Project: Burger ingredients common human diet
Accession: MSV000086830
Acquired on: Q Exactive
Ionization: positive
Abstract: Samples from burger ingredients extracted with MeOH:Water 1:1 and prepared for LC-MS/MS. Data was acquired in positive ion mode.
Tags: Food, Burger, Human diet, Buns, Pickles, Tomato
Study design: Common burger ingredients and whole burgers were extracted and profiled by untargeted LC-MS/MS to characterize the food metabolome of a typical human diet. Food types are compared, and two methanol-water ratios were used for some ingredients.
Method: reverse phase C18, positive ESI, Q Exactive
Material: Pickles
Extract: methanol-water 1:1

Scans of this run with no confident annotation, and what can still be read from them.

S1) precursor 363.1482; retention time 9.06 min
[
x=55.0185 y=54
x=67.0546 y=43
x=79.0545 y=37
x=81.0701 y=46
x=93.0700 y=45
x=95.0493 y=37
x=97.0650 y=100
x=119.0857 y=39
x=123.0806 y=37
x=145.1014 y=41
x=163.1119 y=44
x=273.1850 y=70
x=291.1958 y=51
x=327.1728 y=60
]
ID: Losses from the precursor: HCl to 327.1728. Fragments with one fitting formula: 163.1119 C11H15O+, 145.1014 C11H13+, 123.0806 C8H11O+, 119.0857 C9H11+, 97.0650 C6H9O+, 95.0493 C6H7O+, 93.0700 C7H9+, 81.0701 C6H9+, 79.0545 C6H7+, 67.0546 C5H7+, 55.0185 C3H3O+.

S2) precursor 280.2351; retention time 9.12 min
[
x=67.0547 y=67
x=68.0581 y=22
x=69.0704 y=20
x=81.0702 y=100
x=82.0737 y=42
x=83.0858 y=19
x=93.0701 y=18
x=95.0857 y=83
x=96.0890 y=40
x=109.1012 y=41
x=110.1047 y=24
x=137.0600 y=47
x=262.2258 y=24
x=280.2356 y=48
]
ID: The ion is C18H31O2+. What was isolated is the M+1 isotope of that ion.

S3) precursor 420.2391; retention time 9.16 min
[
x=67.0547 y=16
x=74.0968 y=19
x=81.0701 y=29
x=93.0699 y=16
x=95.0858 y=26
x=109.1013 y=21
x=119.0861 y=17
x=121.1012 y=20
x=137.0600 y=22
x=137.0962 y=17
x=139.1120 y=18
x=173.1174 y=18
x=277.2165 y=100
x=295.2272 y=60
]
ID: Best ion formula, uncertain: C23H34NO6+.
Peak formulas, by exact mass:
- 295.2272 C18H31O3+
- 277.2165 C18H29O2+
- 173.1174 C9H17O3+
- 139.1120 C9H15O+
- 137.0962 C9H13O+
- 137.0600 C8H9O2+
- 119.0861 C9H11+
- 109.1013 C8H13+
- 95.0858 C7H11+
- 93.0699 C7H9+
- 81.0701 C6H9+
- 67.0547 C5H7+

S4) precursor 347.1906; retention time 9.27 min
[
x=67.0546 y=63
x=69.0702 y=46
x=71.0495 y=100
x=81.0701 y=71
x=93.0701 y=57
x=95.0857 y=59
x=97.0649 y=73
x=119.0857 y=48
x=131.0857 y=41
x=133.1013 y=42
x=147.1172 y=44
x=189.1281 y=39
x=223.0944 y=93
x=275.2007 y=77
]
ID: Fragments with one fitting formula: 147.1172 C11H15+, 131.0857 C10H11+, 119.0857 C9H11+, 97.0649 C6H9O+, 95.0857 C7H11+, 93.0701 C7H9+, 81.0701 C6H9+, 71.0495 C4H7O+, 69.0702 C5H9+, 67.0546 C5H7+.

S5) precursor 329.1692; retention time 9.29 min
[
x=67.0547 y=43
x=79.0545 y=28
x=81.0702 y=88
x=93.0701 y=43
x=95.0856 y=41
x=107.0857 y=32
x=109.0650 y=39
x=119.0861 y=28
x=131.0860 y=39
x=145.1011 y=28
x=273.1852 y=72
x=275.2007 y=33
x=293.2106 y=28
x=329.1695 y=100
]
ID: Fragments with one fitting formula: 145.1011 C11H13+, 131.0860 C10H11+, 119.0861 C9H11+, 109.0650 C7H9O+, 107.0857 C8H11+, 95.0856 C7H11+, 93.0701 C7H9+, 81.0702 C6H9+, 79.0545 C6H7+, 67.0547 C5H7+.

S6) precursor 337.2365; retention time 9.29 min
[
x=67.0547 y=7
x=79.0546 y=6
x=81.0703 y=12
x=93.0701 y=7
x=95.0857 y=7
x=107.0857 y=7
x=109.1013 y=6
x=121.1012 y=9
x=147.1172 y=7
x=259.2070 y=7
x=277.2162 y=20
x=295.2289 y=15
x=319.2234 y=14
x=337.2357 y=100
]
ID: Losses from the precursor: C2H4O2 to 277.2162. Fragments with one fitting formula: 147.1172 C11H15+, 109.1013 C8H13+, 107.0857 C8H11+, 95.0857 C7H11+, 93.0701 C7H9+, 81.0703 C6H9+, 79.0546 C6H7+, 67.0547 C5H7+.

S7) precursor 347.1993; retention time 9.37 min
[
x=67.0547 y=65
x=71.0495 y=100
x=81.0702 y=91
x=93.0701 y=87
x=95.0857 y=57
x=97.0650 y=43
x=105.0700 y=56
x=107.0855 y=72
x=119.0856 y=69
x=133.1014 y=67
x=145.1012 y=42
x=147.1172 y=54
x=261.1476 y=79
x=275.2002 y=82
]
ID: Fragments with one fitting formula: 147.1172 C11H15+, 145.1012 C11H13+, 119.0856 C9H11+, 107.0855 C8H11+, 105.0700 C8H9+, 97.0650 C6H9O+, 95.0857 C7H11+, 93.0701 C7H9+, 81.0702 C6H9+, 71.0495 C4H7O+, 67.0547 C5H7+.

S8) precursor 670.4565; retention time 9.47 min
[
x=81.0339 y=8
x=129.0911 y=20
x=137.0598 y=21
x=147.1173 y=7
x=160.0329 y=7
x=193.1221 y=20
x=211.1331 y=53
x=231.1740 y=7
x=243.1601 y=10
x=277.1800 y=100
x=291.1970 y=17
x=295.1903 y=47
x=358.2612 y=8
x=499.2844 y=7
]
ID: Fragments with one fitting formula: 147.1173 C11H15+, 129.0911 C7H13O2+, 81.0339 C5H5O+.
